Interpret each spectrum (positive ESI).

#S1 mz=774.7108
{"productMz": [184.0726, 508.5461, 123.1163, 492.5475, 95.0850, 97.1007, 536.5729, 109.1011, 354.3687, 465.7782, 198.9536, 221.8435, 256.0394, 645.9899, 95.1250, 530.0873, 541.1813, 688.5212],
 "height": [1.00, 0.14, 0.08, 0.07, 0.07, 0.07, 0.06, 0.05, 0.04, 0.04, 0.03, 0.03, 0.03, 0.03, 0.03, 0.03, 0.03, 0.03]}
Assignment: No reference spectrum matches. No formula scored well. Small ions: 123.1163 C9H15+, 109.1011 C8H13+, 97.1007 C7H13+, 95.0850 C7H11+. Elutes at 4425 s.

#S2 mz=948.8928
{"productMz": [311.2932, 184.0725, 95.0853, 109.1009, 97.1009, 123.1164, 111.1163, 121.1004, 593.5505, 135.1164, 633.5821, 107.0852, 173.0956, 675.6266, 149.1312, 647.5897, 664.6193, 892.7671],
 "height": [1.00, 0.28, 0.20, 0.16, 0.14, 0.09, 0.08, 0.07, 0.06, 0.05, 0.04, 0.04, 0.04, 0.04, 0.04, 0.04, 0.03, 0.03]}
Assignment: Ion C60H118NO6+, likely [M+NH4]+ of C60H114O6; structure open. Elutes at 4355 s.
Peak assignments: m/z 633.5821 C41H77O4+; m/z 593.5505 C38H73O4+; m/z 311.2932 C20H39O2+; m/z 184.0725 C9H12O4+•; m/z 135.1164 C10H15+; m/z 123.1164 C9H15+; m/z 121.1004 C9H13+; m/z 111.1163 C8H15+; m/z 109.1009 C8H13+; m/z 107.0852 C8H11+; m/z 97.1009 C7H13+; m/z 95.0853 C7H11+

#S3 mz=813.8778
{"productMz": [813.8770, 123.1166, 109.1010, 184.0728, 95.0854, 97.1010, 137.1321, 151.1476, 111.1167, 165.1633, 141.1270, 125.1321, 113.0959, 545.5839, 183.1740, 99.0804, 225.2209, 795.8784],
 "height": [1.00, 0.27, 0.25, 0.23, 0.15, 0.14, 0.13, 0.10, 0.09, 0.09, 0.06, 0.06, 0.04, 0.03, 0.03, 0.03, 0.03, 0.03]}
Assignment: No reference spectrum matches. No formula scored well. Small ions: 165.1633 C12H21+, 151.1476 C11H19+, 137.1321 C10H17+, 125.1321 C9H17+, 123.1166 C9H15+, 111.1167 C8H15+, 109.1010 C8H13+, 97.1010 C7H13+, 95.0854 C7H11+. Elutes at 4420 s.

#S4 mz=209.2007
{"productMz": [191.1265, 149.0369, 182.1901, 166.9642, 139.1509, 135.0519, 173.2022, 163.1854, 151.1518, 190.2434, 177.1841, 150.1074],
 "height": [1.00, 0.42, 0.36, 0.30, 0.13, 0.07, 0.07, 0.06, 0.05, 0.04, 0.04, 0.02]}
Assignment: Composition C13H25N2+; not identified further. A better scan would help confirm this. Much of the strong signal is not assigned to this ion. Elutes at 4437 s.

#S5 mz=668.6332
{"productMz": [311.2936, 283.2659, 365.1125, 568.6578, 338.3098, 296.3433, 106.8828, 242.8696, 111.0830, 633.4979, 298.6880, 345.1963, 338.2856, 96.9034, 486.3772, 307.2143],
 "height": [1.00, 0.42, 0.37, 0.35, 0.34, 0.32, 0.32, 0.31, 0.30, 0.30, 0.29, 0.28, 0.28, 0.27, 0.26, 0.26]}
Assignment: Ion formula probably C45H82NO2+. Elutes at 4385 s.

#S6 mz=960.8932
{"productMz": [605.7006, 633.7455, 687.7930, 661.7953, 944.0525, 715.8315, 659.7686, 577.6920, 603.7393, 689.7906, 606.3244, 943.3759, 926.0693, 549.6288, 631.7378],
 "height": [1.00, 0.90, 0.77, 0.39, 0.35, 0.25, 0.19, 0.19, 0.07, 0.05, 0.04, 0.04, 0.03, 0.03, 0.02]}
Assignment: Ion formula probably C61H118NO6+. A better scan would help confirm this. Elutes at 4367 s.

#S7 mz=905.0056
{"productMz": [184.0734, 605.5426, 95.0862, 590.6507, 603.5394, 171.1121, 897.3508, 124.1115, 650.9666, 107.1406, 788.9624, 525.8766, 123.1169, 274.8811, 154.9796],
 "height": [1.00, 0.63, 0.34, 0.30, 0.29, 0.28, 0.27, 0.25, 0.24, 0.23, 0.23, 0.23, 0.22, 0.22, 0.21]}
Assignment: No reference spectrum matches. No formula scored well. Small ions: 124.1115 C8H14N+, 123.1169 C9H15+, 95.0862 C7H11+. Elutes at 4455 s.

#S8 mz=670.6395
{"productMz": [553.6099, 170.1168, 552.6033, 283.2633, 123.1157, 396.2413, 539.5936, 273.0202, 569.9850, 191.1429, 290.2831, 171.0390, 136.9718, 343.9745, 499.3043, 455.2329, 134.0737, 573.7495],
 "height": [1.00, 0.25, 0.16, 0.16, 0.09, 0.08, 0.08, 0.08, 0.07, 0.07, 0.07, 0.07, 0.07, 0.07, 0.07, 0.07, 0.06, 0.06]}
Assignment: Reads as inorganic or metal-containing ion. Elutes at 4360 s.

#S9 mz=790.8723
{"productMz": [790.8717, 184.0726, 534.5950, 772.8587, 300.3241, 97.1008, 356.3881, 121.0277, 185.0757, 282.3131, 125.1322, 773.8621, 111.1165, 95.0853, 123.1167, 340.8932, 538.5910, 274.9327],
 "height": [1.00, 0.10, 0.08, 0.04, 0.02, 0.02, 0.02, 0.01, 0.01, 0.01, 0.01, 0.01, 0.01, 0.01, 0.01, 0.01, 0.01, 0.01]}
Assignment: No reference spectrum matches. No formula scored well. Neutral losses: H2O to 772.8587. Small ions: 125.1322 C9H17+, 123.1167 C9H15+, 111.1165 C8H15+, 97.1008 C7H13+, 95.0853 C7H11+. Elutes at 4405 s.

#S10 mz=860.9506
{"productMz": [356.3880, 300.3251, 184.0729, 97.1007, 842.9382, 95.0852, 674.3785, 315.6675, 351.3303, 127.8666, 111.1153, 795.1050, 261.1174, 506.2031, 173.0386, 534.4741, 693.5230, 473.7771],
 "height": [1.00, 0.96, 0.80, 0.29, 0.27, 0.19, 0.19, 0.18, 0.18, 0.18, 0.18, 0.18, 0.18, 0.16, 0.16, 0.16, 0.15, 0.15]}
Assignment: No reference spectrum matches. No formula scored well. Neutral losses: H2O to 842.9382. Small ions: 97.1007 C7H13+, 95.0852 C7H11+. Elutes at 4476 s.

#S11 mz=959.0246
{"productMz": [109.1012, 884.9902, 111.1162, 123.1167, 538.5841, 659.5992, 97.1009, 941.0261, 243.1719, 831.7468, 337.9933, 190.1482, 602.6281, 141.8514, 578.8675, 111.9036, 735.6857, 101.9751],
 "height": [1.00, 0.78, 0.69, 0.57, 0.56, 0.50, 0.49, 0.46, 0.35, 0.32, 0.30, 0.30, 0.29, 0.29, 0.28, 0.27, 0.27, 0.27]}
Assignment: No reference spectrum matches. No formula scored well. Small ions: 123.1167 C9H15+, 111.1162 C8H15+, 109.1012 C8H13+, 97.1009 C7H13+. Elutes at 4435 s.

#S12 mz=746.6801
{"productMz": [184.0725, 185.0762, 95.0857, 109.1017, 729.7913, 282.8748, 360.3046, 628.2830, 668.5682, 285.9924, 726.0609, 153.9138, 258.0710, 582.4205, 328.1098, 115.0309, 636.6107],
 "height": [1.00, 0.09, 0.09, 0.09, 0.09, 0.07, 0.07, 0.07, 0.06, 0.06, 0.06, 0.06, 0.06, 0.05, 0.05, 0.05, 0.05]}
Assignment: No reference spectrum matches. No formula scored well. Small ions: 109.1017 C8H13+, 95.0857 C7H11+. Elutes at 4387 s.

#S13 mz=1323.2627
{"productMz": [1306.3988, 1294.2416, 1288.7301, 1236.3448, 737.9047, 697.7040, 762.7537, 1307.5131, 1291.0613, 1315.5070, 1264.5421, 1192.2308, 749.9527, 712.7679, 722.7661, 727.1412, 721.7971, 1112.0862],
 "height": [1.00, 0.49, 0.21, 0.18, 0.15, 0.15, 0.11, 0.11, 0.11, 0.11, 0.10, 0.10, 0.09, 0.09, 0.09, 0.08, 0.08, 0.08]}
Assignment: Ion formula probably C90H164NO4+. Another ion of the same compound would help confirm this. Much of the strong signal is not assigned to this ion. Elutes at 4417 s.

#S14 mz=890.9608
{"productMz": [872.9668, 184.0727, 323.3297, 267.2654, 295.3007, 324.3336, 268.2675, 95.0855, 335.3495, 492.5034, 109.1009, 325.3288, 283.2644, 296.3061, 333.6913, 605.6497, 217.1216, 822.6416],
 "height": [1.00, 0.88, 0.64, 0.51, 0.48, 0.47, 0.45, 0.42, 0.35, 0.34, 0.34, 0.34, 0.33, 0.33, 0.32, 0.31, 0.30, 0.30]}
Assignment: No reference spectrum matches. No formula scored well. Small ions: 109.1009 C8H13+, 95.0855 C7H11+. Elutes at 4381 s.

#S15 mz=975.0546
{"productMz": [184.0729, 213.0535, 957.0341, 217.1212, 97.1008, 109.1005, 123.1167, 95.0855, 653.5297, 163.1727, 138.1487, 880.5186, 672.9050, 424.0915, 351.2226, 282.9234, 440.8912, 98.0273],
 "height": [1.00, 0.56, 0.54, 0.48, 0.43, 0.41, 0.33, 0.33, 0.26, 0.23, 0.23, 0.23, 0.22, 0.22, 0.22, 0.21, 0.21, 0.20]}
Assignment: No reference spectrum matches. No formula scored well. Small ions: 123.1167 C9H15+, 109.1005 C8H13+, 97.1008 C7H13+, 95.0855 C7H11+. Elutes at 4430 s.

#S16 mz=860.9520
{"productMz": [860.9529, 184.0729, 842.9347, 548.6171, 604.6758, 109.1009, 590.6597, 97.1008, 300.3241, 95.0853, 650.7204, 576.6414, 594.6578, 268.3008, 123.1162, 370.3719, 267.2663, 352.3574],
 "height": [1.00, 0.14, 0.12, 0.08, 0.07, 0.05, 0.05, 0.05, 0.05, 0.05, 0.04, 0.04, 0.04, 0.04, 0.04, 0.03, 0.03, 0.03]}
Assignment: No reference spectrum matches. No formula scored well. Small ions: 123.1162 C9H15+, 109.1009 C8H13+, 97.1008 C7H13+, 95.0853 C7H11+. Elutes at 4413 s.

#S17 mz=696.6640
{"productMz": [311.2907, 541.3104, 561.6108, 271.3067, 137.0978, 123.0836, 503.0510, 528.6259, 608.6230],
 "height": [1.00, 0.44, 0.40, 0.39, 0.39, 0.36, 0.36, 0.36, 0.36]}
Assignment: Ion formula probably C47H86NO2+. Elutes at 4410 s.

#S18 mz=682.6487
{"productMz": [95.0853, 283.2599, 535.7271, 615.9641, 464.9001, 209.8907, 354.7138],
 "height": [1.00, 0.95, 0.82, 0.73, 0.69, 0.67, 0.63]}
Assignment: [M+NH4]+ of C46H80O2; a weak lead is SE 28:1/18:1, CCCCCCCCC=CCCCCCCCC(=O)OC1CCC2(C)C(=CCC3C2CCC2(C)C(C(C)CCC(C)C(C)C)CCC32)C1 or something close to it. Elutes at 4395 s.

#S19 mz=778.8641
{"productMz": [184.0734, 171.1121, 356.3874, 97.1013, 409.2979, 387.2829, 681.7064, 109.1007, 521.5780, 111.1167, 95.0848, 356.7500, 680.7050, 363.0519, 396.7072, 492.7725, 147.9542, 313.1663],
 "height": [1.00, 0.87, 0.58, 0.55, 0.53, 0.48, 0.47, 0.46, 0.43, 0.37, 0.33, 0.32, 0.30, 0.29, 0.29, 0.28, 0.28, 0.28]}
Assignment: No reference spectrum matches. No formula scored well. Small ions: 111.1167 C8H15+, 109.1007 C8H13+, 97.1013 C7H13+, 95.0848 C7H11+. Elutes at 4354 s.

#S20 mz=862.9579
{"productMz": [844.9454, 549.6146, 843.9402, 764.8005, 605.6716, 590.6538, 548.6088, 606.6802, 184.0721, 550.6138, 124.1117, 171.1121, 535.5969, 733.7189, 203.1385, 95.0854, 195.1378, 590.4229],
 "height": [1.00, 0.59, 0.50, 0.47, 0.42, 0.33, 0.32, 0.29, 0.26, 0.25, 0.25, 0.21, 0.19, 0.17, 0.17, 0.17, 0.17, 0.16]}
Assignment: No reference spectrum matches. No formula scored well. Neutral losses: H2O to 844.9454. Small ions: 124.1117 C8H14N+, 95.0854 C7H11+. Elutes at 4428 s.

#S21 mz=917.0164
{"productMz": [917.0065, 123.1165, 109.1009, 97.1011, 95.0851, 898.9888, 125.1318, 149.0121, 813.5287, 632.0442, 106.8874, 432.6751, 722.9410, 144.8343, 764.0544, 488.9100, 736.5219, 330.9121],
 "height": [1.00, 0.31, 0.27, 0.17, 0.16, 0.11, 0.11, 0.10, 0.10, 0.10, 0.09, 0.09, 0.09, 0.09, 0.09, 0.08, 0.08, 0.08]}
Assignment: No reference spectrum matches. No formula scored well. Small ions: 125.1318 C9H17+, 123.1165 C9H15+, 109.1009 C8H13+, 97.1011 C7H13+, 95.0851 C7H11+. Elutes at 4464 s.

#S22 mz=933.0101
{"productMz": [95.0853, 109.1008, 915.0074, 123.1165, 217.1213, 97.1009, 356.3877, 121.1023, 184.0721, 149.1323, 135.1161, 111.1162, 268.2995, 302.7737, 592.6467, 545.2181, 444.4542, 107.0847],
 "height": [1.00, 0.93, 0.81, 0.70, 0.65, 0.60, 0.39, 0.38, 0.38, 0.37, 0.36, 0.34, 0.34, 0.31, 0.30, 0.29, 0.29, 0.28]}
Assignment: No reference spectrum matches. No formula scored well. Small ions: 149.1323 C11H17+, 135.1161 C10H15+, 123.1165 C9H15+, 111.1162 C8H15+, 109.1008 C8H13+, 107.0847 C8H11+, 97.1009 C7H13+, 95.0853 C7H11+. Elutes at 4401 s.

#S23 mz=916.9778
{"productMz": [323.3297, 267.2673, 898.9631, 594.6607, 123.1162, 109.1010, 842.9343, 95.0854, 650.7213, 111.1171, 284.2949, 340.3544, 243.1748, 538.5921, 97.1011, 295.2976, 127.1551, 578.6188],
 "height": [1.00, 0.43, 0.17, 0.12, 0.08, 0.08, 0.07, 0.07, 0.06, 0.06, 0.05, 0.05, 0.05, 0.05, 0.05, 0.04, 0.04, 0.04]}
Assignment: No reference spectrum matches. No formula scored well. Neutral losses: H2O to 898.9631. Small ions: 123.1162 C9H15+, 111.1171 C8H15+, 109.1010 C8H13+, 95.0854 C7H11+. Elutes at 4402 s.

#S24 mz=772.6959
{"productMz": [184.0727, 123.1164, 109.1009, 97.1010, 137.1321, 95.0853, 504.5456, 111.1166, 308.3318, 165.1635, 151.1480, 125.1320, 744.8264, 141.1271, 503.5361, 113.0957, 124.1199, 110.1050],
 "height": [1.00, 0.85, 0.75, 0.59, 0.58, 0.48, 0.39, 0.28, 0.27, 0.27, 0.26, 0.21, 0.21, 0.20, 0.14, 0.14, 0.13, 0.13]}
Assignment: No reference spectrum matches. No formula scored well. Small ions: 165.1635 C12H21+, 151.1480 C11H19+, 137.1321 C10H17+, 125.1320 C9H17+, 123.1164 C9H15+, 111.1166 C8H15+, 109.1009 C8H13+, 97.1010 C7H13+, 95.0853 C7H11+. Elutes at 4386 s.

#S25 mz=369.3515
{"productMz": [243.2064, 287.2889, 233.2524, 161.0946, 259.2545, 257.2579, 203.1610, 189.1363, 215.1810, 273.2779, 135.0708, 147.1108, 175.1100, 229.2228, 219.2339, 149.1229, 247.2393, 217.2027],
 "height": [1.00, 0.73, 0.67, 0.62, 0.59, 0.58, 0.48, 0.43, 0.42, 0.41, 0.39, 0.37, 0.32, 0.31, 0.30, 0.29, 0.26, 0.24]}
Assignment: Composition C27H45+; not identified further. A better scan would help confirm this. Much of the strong signal is not assigned to this ion. Elutes at 4373 s.

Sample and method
Sample origin: Homo sapiens
Mass spectrometer: LTQ Orbitrap Velos
Sample: time: 12 h; treatment: mock infection (control); method: lipidomics LC-MS/MS, HSST3 column, positive mode; material: primary lung fibroblasts
Title: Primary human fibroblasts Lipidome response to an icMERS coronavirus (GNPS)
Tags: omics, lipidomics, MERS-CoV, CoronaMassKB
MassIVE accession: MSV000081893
